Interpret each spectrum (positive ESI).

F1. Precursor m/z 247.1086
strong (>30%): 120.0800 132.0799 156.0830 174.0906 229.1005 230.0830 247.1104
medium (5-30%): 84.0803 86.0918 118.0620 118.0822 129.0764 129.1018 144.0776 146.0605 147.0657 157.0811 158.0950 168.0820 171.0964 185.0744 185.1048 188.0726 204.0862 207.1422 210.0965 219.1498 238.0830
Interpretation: Fragments with one fitting formula: 84.0803 C5H10N+. Possible markers: 84.0803 (lysine or pipecolate immonium). Formula: undetermined. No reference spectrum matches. It comes off at 2.1 min.

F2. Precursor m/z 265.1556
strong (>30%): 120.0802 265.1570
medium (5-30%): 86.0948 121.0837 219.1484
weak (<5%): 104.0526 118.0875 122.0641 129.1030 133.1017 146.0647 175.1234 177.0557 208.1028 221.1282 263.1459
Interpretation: Likely Phenylalanylvaline, CC(C)C(NC(=O)C(N)Cc1ccccc1)C(=O)O or a close isomer (C14H20N2O3, [M+H]+). Class: Carboxylic acids and derivatives. It comes off at 2.1 min.
Assigned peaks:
  120.0802: C8H10N+
  129.1030: C6H13N2O+
  219.1484: C13H19N2O+ loss of CH2O2
  265.1570: C14H21N2O3+ precursor
Chance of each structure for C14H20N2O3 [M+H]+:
  Phenylalanylvaline, CC(C)C(NC(=O)C(N)Cc1ccccc1)C(=O)O: 0.85
  not listed: 0.15

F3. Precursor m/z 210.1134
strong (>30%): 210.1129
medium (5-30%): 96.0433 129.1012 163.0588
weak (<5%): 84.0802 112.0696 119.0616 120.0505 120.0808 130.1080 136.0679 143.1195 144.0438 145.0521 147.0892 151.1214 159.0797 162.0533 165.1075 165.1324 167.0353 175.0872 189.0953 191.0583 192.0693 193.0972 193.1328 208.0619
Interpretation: Ion formula probably C11H16NO3+. It comes off at 2.1 min.

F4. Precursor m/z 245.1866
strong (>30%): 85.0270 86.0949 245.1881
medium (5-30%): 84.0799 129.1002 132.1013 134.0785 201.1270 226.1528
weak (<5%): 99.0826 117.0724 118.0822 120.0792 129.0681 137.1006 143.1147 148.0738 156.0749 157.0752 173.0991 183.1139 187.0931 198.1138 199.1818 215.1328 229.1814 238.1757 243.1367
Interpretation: Composition C12H25N2O3+; not identified further. This scan alone may not settle the call. It comes off at 2.2 min.

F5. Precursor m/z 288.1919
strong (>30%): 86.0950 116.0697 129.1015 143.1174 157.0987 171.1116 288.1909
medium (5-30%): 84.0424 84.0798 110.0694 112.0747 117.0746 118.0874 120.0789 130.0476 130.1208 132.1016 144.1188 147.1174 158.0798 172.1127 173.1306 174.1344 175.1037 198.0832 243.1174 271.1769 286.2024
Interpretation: Ion formula probably C13H26N3O4+. It comes off at 2.2 min.
Assigned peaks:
  84.0798: C5H10N+
  86.0950: C5H12N+
  112.0747: C6H10NO+
  116.0697: C5H10NO2+
  118.0874: C5H12NO2+
  129.1015: C6H13N2O+
  132.1016: C6H14NO2+
  143.1174: C7H15N2O+
  147.1174: C11H15+
  158.0798: C7H12NO3+
  171.1116: C8H15N2O2+
  288.1909: C13H26N3O4+ precursor
Chance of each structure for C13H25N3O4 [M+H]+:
  Gly-Ile-Val, CCC(C)C(NC(=O)CN)C(=O)NC(C(=O)O)C(C)C: 0.13
  Ile-Gly-Val, CCC(C)C(N)C(=O)NCC(=O)NC(C(=O)O)C(C)C: 0.06
  Gly-Val-Leu, CC(C)CC(NC(=O)C(NC(=O)CN)C(C)C)C(=O)O: 0.05
  Gly-Leu-Val, CC(C)CC(NC(=O)CN)C(=O)NC(C(=O)O)C(C)C: 0.05
  not listed: 0.71

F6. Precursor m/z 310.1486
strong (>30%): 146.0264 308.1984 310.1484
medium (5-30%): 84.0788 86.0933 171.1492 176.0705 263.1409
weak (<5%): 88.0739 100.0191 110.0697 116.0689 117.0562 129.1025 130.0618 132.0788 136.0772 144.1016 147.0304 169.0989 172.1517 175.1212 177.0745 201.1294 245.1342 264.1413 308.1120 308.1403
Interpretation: Ion formula probably C16H24NO3S+. This scan alone may not settle the call. It comes off at 2.2 min.

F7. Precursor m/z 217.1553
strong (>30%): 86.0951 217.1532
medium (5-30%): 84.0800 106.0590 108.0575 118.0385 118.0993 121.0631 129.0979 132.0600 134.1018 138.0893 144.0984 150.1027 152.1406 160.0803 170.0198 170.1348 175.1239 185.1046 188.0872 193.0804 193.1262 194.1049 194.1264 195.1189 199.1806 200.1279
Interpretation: Ion formula probably C10H21N2O3+. It comes off at 2.2 min.
Assigned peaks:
  84.0800: C5H10N+
  86.0951: C5H12N+
  200.1279: C10H18NO3+ loss of NH3
  217.1532: C10H21N2O3+ precursor

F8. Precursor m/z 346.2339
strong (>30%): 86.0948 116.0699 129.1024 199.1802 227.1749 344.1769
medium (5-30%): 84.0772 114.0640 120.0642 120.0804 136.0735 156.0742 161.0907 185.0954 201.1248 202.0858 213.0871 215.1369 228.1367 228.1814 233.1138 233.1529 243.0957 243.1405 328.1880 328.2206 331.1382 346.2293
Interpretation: Ion C16H32N3O5+, likely [M+H]+ of C16H31N3O5; structure open. It comes off at 2.2 min.
Assigned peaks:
  116.0699: C5H10NO2+
  120.0642: C4H10NO3+
  120.0804: C8H10N+
  129.1024: C6H13N2O+
  161.0907: C6H13N2O3+
  185.0954: C13H13O+
  199.1802: C11H23N2O+
  201.1248: C9H17N2O3+
  227.1749: C12H23N2O2+
  228.1367: C15H18NO+
  233.1138: C9H17N2O5+
  233.1529: C15H21O2+
  328.2206: C16H30N3O4+ loss of H2O
  346.2293: C16H32N3O5+ precursor

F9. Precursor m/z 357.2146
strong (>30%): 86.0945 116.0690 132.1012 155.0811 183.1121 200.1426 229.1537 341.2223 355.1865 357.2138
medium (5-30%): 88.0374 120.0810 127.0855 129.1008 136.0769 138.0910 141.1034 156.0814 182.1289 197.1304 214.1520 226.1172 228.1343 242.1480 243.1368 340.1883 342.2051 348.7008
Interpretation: Ion formula probably C16H29N4O5+. It comes off at 2.2 min.
Assigned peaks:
  120.0810: C8H10N+
  127.0855: C6H11N2O+
  129.1008: C6H13N2O+
  132.1012: C6H14NO2+
  136.0769: C8H10NO+
  138.0910: C8H12NO+
  141.1034: C7H13N2O+
  155.0811: C7H11N2O2+
  156.0814: C11H10N+
  182.1289: C9H16N3O+
  183.1121: C9H15N2O2+
  200.1426: C14H18N+
  226.1172: C10H16N3O3+
  228.1343: C10H18N3O3+
  229.1537: C11H21N2O3+
  242.1480: C11H20N3O3+
  340.1883: C16H26N3O5+ loss of NH3
  357.2138: C16H29N4O5+ precursor
Chance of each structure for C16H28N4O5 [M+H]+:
  Gln-Ile-Pro, CCC(C)C(NC(=O)C(N)CCC(N)=O)C(=O)N1CCCC1C(=O)O: 0.14
  Gln-Leu-Pro, CC(C)CC(NC(=O)C(N)CCC(N)=O)C(=O)N1CCCC1C(=O)O: 0.09
  Leu-Gln-Pro, CC(C)CC(N)C(=O)NC(CCC(N)=O)C(=O)N1CCCC1C(=O)O: 0.08
  not listed: 0.69

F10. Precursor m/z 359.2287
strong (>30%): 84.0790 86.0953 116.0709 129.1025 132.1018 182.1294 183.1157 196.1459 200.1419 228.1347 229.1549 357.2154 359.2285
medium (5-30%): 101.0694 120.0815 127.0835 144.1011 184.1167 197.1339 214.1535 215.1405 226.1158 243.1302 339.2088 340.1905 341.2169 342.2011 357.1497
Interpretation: Ion C16H31N4O5+, likely [M+H]+ of C16H30N4O5; structure open. This scan alone may not settle the call. It comes off at 2.2 min.
Assigned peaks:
  86.0953: C5H12N+
  116.0709: C5H10NO2+
  120.0815: C8H10N+
  129.1025: C6H13N2O+
  132.1018: C6H14NO2+
  144.1011: C7H14NO2+
  182.1294: C9H16N3O+
  183.1157: C14H15+
  200.1419: C14H18N+
  214.1535: C10H20N3O2+
  215.1405: C10H19N2O3+
  228.1347: C10H18N3O3+
  229.1549: C11H21N2O3+
  341.2169: C16H29N4O4+ loss of H2O
  342.2011: C16H28N3O5+ loss of NH3
  359.2285: C16H31N4O5+ precursor

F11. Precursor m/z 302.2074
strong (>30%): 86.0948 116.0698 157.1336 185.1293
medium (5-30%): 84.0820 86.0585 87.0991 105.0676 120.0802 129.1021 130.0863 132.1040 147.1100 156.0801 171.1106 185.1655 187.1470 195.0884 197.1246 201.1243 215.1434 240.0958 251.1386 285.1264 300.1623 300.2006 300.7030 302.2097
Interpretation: Composition C14H28N3O4+; not identified further. It comes off at 2.2 min.
Assigned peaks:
  84.0820: C5H10N+
  116.0698: C5H10NO2+
  120.0802: C8H10N+
  129.1021: C6H13N2O+
  130.0863: C6H12NO2+
  156.0801: C11H10N+
  157.1336: C8H17N2O+
  185.1293: C9H17N2O2+
  185.1655: C10H21N2O+
  201.1243: C9H17N2O3+
  302.2097: C14H28N3O4+ precursor
Chance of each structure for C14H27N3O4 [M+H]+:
  Leu-Ala-Val, CC(C)CC(N)C(=O)NC(C)C(=O)NC(C(=O)O)C(C)C: 0.15
  Ile-Gly-Ile, CCC(C)C(N)C(=O)NCC(=O)NC(C(=O)O)C(C)CC: 0.07
  Ala-Leu-Val, CC(C)CC(NC(=O)C(C)N)C(=O)NC(C(=O)O)C(C)C: 0.06
  Ala-Ile-Val, CCC(C)C(NC(=O)C(C)N)C(=O)NC(C(=O)O)C(C)C: 0.06
  Ile-Ala-Val, CCC(C)C(N)C(=O)NC(C)C(=O)NC(C(=O)O)C(C)C: 0.06
  not listed: 0.60

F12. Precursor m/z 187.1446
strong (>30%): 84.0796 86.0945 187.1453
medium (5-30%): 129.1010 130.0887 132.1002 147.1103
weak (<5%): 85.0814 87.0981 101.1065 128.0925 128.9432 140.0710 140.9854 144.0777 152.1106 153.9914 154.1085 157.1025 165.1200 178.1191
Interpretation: Composition C9H19N2O2+; not identified further. This scan alone may not settle the call. It comes off at 2.3 min.

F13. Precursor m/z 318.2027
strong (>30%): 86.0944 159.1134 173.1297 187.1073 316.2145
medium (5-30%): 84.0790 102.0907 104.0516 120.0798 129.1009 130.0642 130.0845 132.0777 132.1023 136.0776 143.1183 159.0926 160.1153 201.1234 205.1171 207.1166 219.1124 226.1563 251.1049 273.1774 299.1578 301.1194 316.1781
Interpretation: Formula: undetermined. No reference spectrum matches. It comes off at 2.3 min.

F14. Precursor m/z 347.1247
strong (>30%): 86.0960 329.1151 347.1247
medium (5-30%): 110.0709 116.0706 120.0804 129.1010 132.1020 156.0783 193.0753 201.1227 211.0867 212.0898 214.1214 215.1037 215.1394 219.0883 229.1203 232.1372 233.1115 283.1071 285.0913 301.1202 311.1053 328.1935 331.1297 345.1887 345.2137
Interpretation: Ion formula probably C17H19N2O6+. It comes off at 2.3 min.
Assigned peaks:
  86.0960: C5H12N+
  116.0706: C5H10NO2+
  120.0804: C8H10N+
  129.1010: C6H13N2O+
  193.0753: C13H9N2+
  211.0867: C13H11N2O+
  214.1214: C14H16NO+
  215.1037: C9H15N2O4+
  229.1203: C15H17O2+
  283.1071: C16H15N2O3+ loss of CH2O2 + H2O
  301.1202: C16H17N2O4+ loss of CH2O2
  329.1151: C17H17N2O5+ loss of H2O
  347.1247: C17H19N2O6+ precursor
Chance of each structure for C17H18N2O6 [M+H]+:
  Nifedipine, COC(=O)C1=C(C)NC(C)=C(C(=O)OC)C1c1ccccc1[N+](=O)[O-]: 0.26
  not listed: 0.74

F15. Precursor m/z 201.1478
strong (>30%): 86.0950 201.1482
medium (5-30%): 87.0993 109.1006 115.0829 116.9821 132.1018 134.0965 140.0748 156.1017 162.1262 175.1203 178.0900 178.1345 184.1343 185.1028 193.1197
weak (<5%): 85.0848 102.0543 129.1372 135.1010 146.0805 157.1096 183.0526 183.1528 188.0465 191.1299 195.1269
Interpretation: Fragments with one fitting formula: 135.1010 C6H15O3+. Formula: undetermined. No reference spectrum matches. It comes off at 2.3 min.

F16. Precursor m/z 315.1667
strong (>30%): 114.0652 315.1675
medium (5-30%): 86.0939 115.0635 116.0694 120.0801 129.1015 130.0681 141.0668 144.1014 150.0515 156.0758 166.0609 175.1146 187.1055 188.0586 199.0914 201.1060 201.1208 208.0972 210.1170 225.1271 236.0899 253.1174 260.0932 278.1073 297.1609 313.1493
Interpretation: Fragments with one fitting formula: 116.0694 C5H10NO2+, 114.0652 C4H8N3O+. Candidate ion formulas, none certain: C13H23N4O5+ (score 0.15, explains 61%). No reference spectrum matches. It comes off at 2.3 min.

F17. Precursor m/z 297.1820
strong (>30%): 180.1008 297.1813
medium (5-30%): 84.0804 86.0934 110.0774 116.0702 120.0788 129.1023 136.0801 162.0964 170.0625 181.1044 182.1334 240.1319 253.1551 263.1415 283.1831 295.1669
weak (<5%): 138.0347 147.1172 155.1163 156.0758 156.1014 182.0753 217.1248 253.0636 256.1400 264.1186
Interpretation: Ion formula probably C15H25N2O4+. It comes off at 2.3 min.
Assigned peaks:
  84.0804: C5H10N+
  116.0702: C5H10NO2+
  129.1023: C6H13N2O+
  147.1172: C11H15+
  156.1014: C8H14NO2+
  180.1008: C10H14NO2+
  253.1551: C13H21N2O3+ loss of C2H4O
  297.1813: C15H25N2O4+ precursor

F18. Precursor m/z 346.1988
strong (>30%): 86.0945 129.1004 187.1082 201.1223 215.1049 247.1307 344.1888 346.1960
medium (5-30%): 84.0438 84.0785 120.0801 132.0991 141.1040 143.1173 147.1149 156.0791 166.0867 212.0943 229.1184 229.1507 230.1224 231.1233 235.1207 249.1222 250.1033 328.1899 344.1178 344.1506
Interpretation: Ion formula probably C15H28N3O6+. This scan alone may not settle the call. It comes off at 2.3 min.
Assigned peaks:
  84.0438: C4H6NO+
  120.0801: C8H10N+
  143.1173: C7H15N2O+
  166.0867: C9H12NO2+
  187.1082: C8H15N2O3+
  201.1223: C9H17N2O3+
  229.1184: C10H17N2O4+
  231.1233: C11H19O5+
  249.1222: C13H17N2O3+ loss of C2H11NO3
  250.1033: C8H16N3O6+ loss of C7H12
  346.1960: C15H28N3O6+ precursor
Chance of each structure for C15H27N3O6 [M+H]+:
  Leu-Asp-Val, CC(C)CC(N)C(=O)NC(CC(=O)O)C(=O)NC(C(=O)O)C(C)C: 0.11
  Ile-Asp-Val, CCC(C)C(N)C(=O)NC(CC(=O)O)C(=O)NC(C(=O)O)C(C)C: 0.06
  Asp-Ile-Val, CCC(C)C(NC(=O)C(N)CC(=O)O)C(=O)NC(C(=O)O)C(C)C: 0.04
  Val-Asp-Ile, CCC(C)C(NC(=O)C(CC(=O)O)NC(=O)C(N)C(C)C)C(=O)O: 0.04
  Asp-Leu-Val, CC(C)CC(NC(=O)C(N)CC(=O)O)C(=O)NC(C(=O)O)C(C)C: 0.04
  not listed: 0.71

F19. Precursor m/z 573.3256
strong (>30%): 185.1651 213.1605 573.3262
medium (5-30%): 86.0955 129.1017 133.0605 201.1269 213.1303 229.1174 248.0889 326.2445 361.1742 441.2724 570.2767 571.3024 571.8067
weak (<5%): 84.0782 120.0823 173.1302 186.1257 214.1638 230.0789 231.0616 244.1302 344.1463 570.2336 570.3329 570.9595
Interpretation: Ion formula probably C25H45N6O9+. It comes off at 2.3 min.
Assigned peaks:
  86.0955: C5H12N+
  129.1017: C6H13N2O+
  133.0605: C4H9N2O3+
  185.1651: C10H21N2O+
  201.1269: C14H17O+
  213.1605: C11H21N2O2+
  229.1174: C10H17N2O4+
  326.2445: C17H32N3O3+
  344.1463: C14H22N3O7+
  361.1742: C14H25N4O7+
  441.2724: C21H37N4O6+
  573.3262: C25H45N6O9+ precursor
Chance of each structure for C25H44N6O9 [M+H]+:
  CC(C)CC(N)C(=O)NC(CC(N)=O)C(=O)NC(C(=O)NC(CCC(=O)O)C(=O)NC(C(=O)O)C(C)C)C(C)C: 0.05
  CC(C)CC(N)C(=O)NC(C(=O)NC(C(=O)NC(CCC(N)=O)C(=O)NC(CC(=O)O)C(=O)O)C(C)C)C(C)C: 0.03
  CCC(C)C(N)C(=O)NC(C(=O)NCC(=O)NCC(=O)NC(C(=O)NC(CC(=O)O)C(=O)O)C(C)CC)C(C)C: 0.03
  not listed: 0.89

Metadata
Organism: Mus musculus
MS platform: maXis
Preparation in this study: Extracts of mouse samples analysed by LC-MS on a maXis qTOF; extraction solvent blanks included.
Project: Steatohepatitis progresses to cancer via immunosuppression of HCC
Keywords: HCC, NAFLD, NASH
